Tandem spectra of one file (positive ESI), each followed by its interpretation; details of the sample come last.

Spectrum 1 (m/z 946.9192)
- 57.0333 0.22 C3H5O+
- 57.0690 0.46 C4H9+
- 71.0854 0.24 C5H11+
- 85.1013 0.30 C6H13+
- 111.1122 0.05
- 113.1312 0.07
- 127.1477 0.15 C9H19+
- 141.1630 0.05 C10H21+
- 169.1934 0.06
- 561.5249 1.00 C37H69O3+
- 562.5264 0.46
- 589.5533 0.36 C39H73O3+
- 590.5583 0.20
- 591.5675 0.14
- 617.5856 0.08 C41H77O3+
- 619.6025 0.93 C41H79O3+
- 620.6063 0.31
- 621.6157 0.27 C41H81O3+
- 622.6165 0.08
- 631.5596 0.05
- 649.6488 0.67 C43H85O3+
- 650.6519 0.34
- 659.6004 0.16
- 677.6830 0.05
- 687.6273 0.36
- 688.6339 0.10 C45H84O4+•
- 689.6573 0.15
- 690.6490 0.14
-> Best ion formula, uncertain: C61H120NO5+. Observed at 12.1 min.

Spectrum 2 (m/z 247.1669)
- 53.0377 0.18 C4H5+
- 67.0539 0.11 C5H7+
- 69.0436 0.07
- 83.0598 0.30 C4H7N2+
- 90.0335 0.08 C6H4N+
- 93.0692 0.15 C7H9+
- 95.0598 0.08 C5H7N2+
- 107.0588 0.13
- 109.0512 0.12 C4H5N4+
- 119.0598 0.11 C7H7N2+
- 124.0600 0.11
- 124.0867 1.00 C6H10N3+
- 125.0881 0.20
- 133.0730 0.08
- 135.0645 0.08
- 135.0914 0.07 C8H11N2+
- 144.0664 0.09
- 145.0770 0.07
- 148.0862 0.77 C8H10N3+ (C4H9N3 lost)
- 149.1054 0.09
- 164.1166 0.09
- 165.1117 0.09
- 175.1207 0.09
- 187.0842 0.11 C9H9N5+•
- 188.1414 0.07
- 190.0975 0.07
- 191.1049 0.07
- 197.0712 0.10
-> Best ion formula, uncertain: C12H19N6+. Estimated probability 0.84. Observed at 12.4 min.

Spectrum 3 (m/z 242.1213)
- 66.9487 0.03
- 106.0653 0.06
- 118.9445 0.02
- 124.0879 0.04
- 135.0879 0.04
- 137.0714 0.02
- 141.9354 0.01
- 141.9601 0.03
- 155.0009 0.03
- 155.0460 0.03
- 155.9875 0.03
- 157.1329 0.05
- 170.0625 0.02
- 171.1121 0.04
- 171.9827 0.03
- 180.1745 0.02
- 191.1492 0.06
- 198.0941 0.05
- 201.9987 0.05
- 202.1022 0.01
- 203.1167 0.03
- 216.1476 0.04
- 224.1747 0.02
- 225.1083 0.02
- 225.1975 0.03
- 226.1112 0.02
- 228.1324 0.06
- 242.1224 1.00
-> Fragments with one fitting formula: 106.0653 C7H8N+. No formula scored well. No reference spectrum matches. Observed at 12.7 min.

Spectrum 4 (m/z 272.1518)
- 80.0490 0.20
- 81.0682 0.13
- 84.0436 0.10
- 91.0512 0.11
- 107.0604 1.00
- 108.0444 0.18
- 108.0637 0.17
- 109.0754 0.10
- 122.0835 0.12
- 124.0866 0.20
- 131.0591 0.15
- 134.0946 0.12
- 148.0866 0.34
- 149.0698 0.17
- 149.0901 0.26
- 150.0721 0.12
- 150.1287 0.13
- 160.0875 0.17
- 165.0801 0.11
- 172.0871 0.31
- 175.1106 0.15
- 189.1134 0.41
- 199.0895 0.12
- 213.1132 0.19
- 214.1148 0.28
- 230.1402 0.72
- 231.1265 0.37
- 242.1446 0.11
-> Precursor loses C2H2O to 230.1402. Fragments with one fitting formula: 148.0866 C8H10N3+, 124.0866 C6H10N3+, 109.0754 C6H9N2+, 108.0444 C6H6NO+, 107.0604 C6H7N2+, 80.0490 C5H6N+. No formula scored well. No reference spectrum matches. Observed at 12.7 min.

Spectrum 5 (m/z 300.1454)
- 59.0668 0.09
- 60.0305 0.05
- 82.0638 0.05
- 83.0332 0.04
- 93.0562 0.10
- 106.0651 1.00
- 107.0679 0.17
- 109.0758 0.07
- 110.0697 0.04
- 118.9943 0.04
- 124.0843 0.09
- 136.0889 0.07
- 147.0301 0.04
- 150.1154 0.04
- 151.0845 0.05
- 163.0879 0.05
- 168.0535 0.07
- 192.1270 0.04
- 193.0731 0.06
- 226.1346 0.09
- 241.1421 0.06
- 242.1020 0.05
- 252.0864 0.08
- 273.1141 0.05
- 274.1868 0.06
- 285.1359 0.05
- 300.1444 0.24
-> Fragments with one fitting formula: 109.0758 C6H9N2+, 106.0651 C7H8N+. Ranked ion formulas (unconfirmed): C14H22NO6+ 0.38. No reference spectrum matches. Observed at 13.7 min.

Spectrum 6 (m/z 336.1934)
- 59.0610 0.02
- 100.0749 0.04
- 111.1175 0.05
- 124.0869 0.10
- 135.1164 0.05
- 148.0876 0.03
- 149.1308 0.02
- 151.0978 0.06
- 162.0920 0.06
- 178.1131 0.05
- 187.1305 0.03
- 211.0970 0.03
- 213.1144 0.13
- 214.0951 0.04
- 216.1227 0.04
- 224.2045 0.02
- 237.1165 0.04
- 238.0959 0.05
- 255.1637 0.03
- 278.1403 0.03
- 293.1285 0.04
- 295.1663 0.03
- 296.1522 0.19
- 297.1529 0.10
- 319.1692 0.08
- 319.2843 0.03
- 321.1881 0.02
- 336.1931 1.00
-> Fragments with one fitting formula: 151.0978 C7H11N4+, 135.1164 C10H15+, 124.0869 C6H10N3+. No formula scored well. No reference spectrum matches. Observed at 10.7 min.

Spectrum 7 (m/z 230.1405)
- 66.0339 0.58 C4H4N+
- 80.0493 0.10 C5H6N+
- 82.0653 0.20 C5H8N+
- 83.0626 0.08
- 93.0558 0.10
- 104.0490 0.29 C7H6N+
- 107.0603 0.50 C6H7N2+
- 108.0649 0.27
- 109.0742 0.12
- 122.0838 0.10 C7H10N2+•
- 124.0876 0.85 C6H10N3+
- 125.0895 0.20
- 131.0613 0.40
- 132.0662 0.22
- 133.0732 0.15
- 146.0834 0.09
- 148.0864 0.81 C8H10N3+ (C4H6N2 lost)
- 149.0867 0.14
- 157.0636 0.15 C9H7N3+•
- 172.0862 0.55 C10H10N3+ (C2H6N2 lost)
- 173.0933 0.36
- 174.1016 0.09 C10H12N3+ (C2H4N2 lost)
- 189.1132 1.00 C10H13N4+ (C2H3N lost)
- 190.1180 0.20
- 213.1136 0.46 C12H13N4+ (NH3 lost)
- 214.1139 0.14
- 214.1305 0.11
- 230.1396 0.23 C12H16N5+ precursor
-> The ion is C12H16N5+. A better scan would help confirm this. Estimated probability 0.97. Observed at 13.1 min.

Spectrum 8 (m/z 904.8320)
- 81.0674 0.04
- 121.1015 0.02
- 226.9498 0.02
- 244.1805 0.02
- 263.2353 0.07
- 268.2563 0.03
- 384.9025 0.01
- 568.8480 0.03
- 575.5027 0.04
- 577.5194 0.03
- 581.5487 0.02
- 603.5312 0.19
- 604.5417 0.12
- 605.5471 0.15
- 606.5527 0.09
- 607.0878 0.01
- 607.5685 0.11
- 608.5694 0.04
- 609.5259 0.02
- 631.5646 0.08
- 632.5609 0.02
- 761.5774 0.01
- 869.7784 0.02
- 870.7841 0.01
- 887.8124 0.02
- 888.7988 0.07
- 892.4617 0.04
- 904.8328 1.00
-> The ion is C57H110NO6+. Observed at 11.3 min.

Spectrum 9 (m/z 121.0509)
- 52.0178 0.24 C3H2N+ (C2H3N3 lost)
- 54.0329 0.05 C3H4N+ (C2HN3 lost)
- 66.0345 0.07 C4H4N+ (CHN3 lost)
- 67.0287 1.00 C3H3N2+ (C2H2N2 lost)
- 68.0325 0.07
- 68.0501 0.05
- 77.0390 0.09
- 81.0699 0.04
- 82.0512 0.04
- 94.0396 0.57 C4H4N3+ (HCN lost)
- 95.0429 0.08
- 95.0598 0.05
- 108.0758 0.05
- 121.0499 0.38 C5H5N4+ precursor
-> Ion C5H5N4+, likely [M+H]+ of C5H4N4; structure open. This spectrum alone may not be enough to confirm it. Estimated probability 0.70. Observed at 11.6 min.
Chance of each structure for C5H4N4 [M+H]+: 0.40 Purine, c1ncc2nc[nH]c2n1; 0.08 2,4,7,8-tetrazabicyclo[4.2.1]nona-1(8),2,4,6(9)-tetraene, C1=NC=Nc2cc1[nH]n2; 0.03 2-(1H-azirin-2-yl)-1,3,5-triazine, C1=C(c2ncncn2)N1; 0.49 not listed

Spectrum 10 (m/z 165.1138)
- 66.0325 0.09
- 83.0599 0.14 C4H7N2+ (C4H6N2 lost)
- 107.0594 0.93 C6H7N2+ (C2H6N2 lost)
- 108.0613 0.06
- 109.0754 0.08 C6H9N2+ (C2H4N2 lost)
- 123.0803 0.07
- 124.0866 0.63 C6H10N3+ (C2H3N lost)
- 125.0840 0.09
- 126.0769 0.09
- 136.0880 0.04
- 148.0865 1.00 C8H10N3+ (NH3 lost)
- 149.0851 0.21
- 150.1015 0.05
- 165.1132 0.78 C8H13N4+ precursor
-> The ion is C8H13N4+. A better scan would help confirm this. Estimated probability 0.98. Observed at 11.8 min.

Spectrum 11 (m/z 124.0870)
- 55.0549 0.01 C4H7+ (C2H3N3 lost)
- 57.0683 0.01
- 59.0599 0.04 C2H7N2+ (C4H3N lost)
- 66.0339 0.01 C4H4N+ (C2H6N2 lost)
- 67.0280 0.01
- 68.0136 0.01
- 68.0486 0.01 C4H6N+ (C2H4N2 lost)
- 70.0602 0.01
- 80.0509 0.01
- 81.0444 0.02 C4H5N2+ (C2H5N lost)
- 83.0603 0.14 C4H7N2+ (C2H3N lost)
- 83.0850 0.01
- 84.0439 0.01
- 84.0593 0.03
- 86.0597 0.02
- 107.0591 0.07
- 108.0546 0.02 C5H6N3+ (CH4 lost)
- 124.0869 1.00 C6H10N3+ precursor
-> The ion is C6H10N3+. Likely class: Diazines. A better scan would help confirm this. Estimated probability 0.98. Observed at 13.5 min.

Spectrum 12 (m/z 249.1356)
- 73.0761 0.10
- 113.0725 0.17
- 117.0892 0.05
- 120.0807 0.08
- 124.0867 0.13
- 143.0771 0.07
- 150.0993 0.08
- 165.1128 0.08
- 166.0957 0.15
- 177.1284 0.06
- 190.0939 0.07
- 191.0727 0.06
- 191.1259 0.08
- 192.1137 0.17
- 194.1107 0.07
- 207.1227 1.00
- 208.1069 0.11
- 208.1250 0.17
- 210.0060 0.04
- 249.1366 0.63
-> Fragments with one fitting formula: 124.0867 C6H10N3+, 120.0807 C8H10N+, 73.0761 C3H9N2+. No formula scored well. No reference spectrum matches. Observed at 13.8 min.

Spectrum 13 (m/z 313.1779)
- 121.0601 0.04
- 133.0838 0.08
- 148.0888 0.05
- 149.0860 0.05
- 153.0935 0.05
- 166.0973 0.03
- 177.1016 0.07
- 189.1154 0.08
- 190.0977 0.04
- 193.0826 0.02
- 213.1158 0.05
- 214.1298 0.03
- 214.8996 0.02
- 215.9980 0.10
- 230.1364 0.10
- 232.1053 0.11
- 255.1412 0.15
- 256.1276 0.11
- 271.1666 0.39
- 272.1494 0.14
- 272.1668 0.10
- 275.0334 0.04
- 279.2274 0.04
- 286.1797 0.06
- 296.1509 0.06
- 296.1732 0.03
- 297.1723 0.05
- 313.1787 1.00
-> Precursor loses NH3 to 296.1509, C2H2O to 271.1666. Fragments with one fitting formula: 166.0973 C8H12N3O+. No formula scored well. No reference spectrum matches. Observed at 12.9 min.

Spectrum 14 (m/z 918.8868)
- 57.0337 0.24 C3H5O+
- 57.0696 0.46 C4H9+
- 59.0605 0.11
- 71.0853 0.45 C5H11+
- 80.9453 0.06
- 85.1014 0.31 C6H13+
- 99.1169 0.15 C7H15+
- 113.1323 0.10 C8H17+
- 533.4915 0.17 C35H65O3+
- 561.5248 1.00 C37H69O3+
- 562.5263 0.47
- 563.5241 0.06
- 589.5552 0.14 C39H73O3+
- 589.5771 0.11
- 590.5559 0.14
- 591.5726 0.18 C39H75O3+
- 593.5812 0.09
- 621.6147 0.48
- 622.6220 0.21
- 623.6199 0.10
- 631.5657 0.07
- 633.5707 0.08
- 649.6455 0.10
- 659.5966 0.27
- 660.5994 0.11
- 661.6131 0.34 C43H81O4+
- 662.6160 0.13
- 664.5846 0.06 C41H78NO5+
-> Ion C59H116NO5+, likely [M+NH4]+ of C59H112O5; structure open. Estimated probability 0.84. Observed at 12.0 min.

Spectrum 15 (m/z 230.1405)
- 66.0337 0.41 C4H4N+
- 80.0511 0.12
- 82.0660 0.16 C5H8N+
- 83.0617 0.10
- 93.0695 0.09 C7H9+
- 97.0744 0.12
- 104.0490 0.25 C7H6N+
- 106.0652 0.13 C7H8N+
- 107.0604 0.62 C6H7N2+
- 109.0620 0.10
- 123.0548 0.09
- 123.0918 0.12 C7H11N2+
- 124.0869 0.96 C6H10N3+
- 131.0605 0.32 C8H7N2+ (C4H9N3 lost)
- 132.0698 0.16
- 145.0751 0.11 C9H9N2+ (C3H7N3 lost)
- 148.0877 0.98 C8H10N3+ (C4H6N2 lost)
- 149.0852 0.33
- 157.0631 0.16 C9H7N3+•
- 162.1031 0.13 C9H12N3+ (C3H4N2 lost)
- 169.0744 0.11
- 172.0865 0.53 C10H10N3+ (C2H6N2 lost)
- 173.0909 0.11
- 189.1135 1.00 C10H13N4+ (C2H3N lost)
- 190.1086 0.09 C9H12N5+ (C3H4 lost)
- 213.1136 0.55 C12H13N4+ (NH3 lost)
- 214.1131 0.09
- 230.1395 0.15 C12H16N5+ precursor
-> Best ion formula, uncertain: C12H16N5+. Estimated probability 0.55. Observed at 13.7 min.

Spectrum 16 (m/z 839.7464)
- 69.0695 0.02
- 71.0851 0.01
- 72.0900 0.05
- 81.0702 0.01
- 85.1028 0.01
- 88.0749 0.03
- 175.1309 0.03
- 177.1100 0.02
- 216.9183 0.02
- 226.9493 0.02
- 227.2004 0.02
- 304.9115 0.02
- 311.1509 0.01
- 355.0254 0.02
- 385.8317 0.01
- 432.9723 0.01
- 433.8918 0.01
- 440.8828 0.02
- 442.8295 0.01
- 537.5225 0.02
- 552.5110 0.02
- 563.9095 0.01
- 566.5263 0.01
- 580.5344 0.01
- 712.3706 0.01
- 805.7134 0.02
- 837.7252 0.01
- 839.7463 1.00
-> The ion is C53H100NaO5+. This ion alone may not settle the call. Observed at 11.1 min.

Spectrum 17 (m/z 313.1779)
- 59.0591 0.19
- 80.0495 0.17 C5H6N+
- 83.0685 0.21
- 107.0703 0.18
- 124.0864 0.22 C6H10N3+
- 145.0767 0.15 C9H9N2+
- 146.0851 0.18
- 148.0860 0.80 C8H10N3+
- 149.0896 0.23
- 163.0959 0.13
- 172.0865 0.55 C10H10N3+
- 172.1055 0.13
- 175.0479 0.12 C7H5N5O+•
- 189.1127 0.36 C10H13N4+
- 189.1389 0.14 C12H17N2+
- 190.0957 0.35 C8H10N6+•
- 190.1127 0.16
- 196.0860 0.13 C12H10N3+
- 202.1129 0.12
- 213.1136 0.58 C12H13N4+
- 230.1402 1.00 C12H16N5+ (C4H5NO lost)
- 231.1415 0.29
- 254.1391 0.86 C14H16N5+ (C2H5NO lost)
- 255.1210 0.18
- 255.1433 0.19
- 271.1634 0.13
- 272.1558 0.19
- 296.1502 0.13 C16H18N5O+ (NH3 lost)
-> Best ion formula, uncertain: C16H21N6O+. This ion alone may not settle the call. Estimated probability 0.71. Observed at 14.0 min.

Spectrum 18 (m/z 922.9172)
- 57.0335 0.14 C3H5O+
- 57.0691 0.19 C4H9+
- 59.0601 0.06
- 71.0857 0.35 C5H11+
- 85.1013 0.31 C6H13+
- 86.1039 0.12
- 95.0843 0.08
- 97.1017 0.22 C7H13+
- 99.1156 0.08
- 133.0863 0.06
- 155.1801 0.06 C11H23+
- 265.1624 0.07
- 425.7809 0.10
- 537.5245 0.27 C35H69O3+
- 538.5270 0.16
- 565.5543 0.39 C37H73O3+
- 566.5568 0.28
- 593.5844 1.00 C39H77O3+
- 594.5886 0.48
- 595.5961 0.11
- 621.6161 0.23 C41H81O3+
- 622.6181 0.13
- 623.6252 0.06
- 649.6038 0.05
- 649.6474 0.40 C43H85O3+
- 650.6544 0.12
- 663.6277 0.28
- 664.6381 0.15
-> Best ion formula, uncertain: C59H120NO5+. Observed at 12.2 min.

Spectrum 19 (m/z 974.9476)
- 589.5564 0.15 C39H73O3+
- 590.5579 0.06
- 591.5671 0.05
- 619.6037 0.39 C41H79O3+
- 620.6047 0.17
- 647.6331 1.00 C43H83O3+
- 648.6371 0.53
- 649.6426 0.22
- 650.6513 0.07
- 659.5989 0.11
- 660.5955 0.06
- 677.6788 0.05 C45H89O3+
- 687.6258 0.05
- 957.9182 0.16 C63H121O5+ (NH3 lost)
- 958.9261 0.11
- 959.9318 0.08
- 974.9455 0.73 C63H124NO5+ precursor
-> Ion C63H124NO5+, likely [M+NH4]+ of C63H120O5; structure open. Likely class: Glycerolipids. A better scan would help confirm this. Estimated probability 0.82. Observed at 12.1 min.

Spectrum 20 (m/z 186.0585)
- 67.0418 0.01
- 77.0395 0.01
- 80.0511 0.01
- 93.0568 0.05 C6H7N+•
- 100.0744 0.01
- 103.9559 0.02
- 105.9531 0.02
- 106.0644 0.08 C7H8N+ (CH4O2S lost)
- 122.0578 0.01
- 144.9659 0.01
- 144.9814 0.02
- 146.0725 0.01
- 150.0379 0.02 C8H8NS+ (2 H2O lost)
- 168.0479 0.08 C8H10NOS+ (H2O lost)
- 169.0490 0.01
- 170.0434 0.01
- 171.0807 0.01
- 172.0873 0.01
- 186.0581 1.00 C8H12NO2S+ precursor
-> Ion C8H12NO2S+, likely [M+H]+ of C8H11NO2S; structure open. Likely class: Pyridines and derivatives. A better scan would help confirm this. Estimated probability 0.93. Observed at 13.1 min.

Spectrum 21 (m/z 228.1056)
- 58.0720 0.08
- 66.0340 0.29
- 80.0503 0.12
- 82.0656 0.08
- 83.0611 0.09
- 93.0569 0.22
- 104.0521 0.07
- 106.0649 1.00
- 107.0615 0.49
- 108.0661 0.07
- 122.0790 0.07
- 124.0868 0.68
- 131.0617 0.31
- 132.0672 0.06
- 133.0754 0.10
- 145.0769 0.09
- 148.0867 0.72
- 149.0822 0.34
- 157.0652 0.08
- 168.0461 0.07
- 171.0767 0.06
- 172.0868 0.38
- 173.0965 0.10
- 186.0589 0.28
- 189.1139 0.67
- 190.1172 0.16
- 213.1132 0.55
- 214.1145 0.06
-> Best ion formula, uncertain: C11H18NO2S+. This spectrum alone may not be enough to confirm it. Much of the strong signal is not assigned to this ion. Observed at 11.6 min.

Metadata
Organism: Mus musculus
Study design: Metabolite profiles of mouse gastric antrum and corpus tissue are compared with their isolated glands. The design supports comparing antrum with corpus, and each tissue with its isolated glands.
Method: lipidomics CSH positive MS/MS
Material: gastric corpus isolated glands
Dataset: Metabolomics Workbench ST000354 - GNPS - Metabolite comparison of mouse gastric tissue and glands
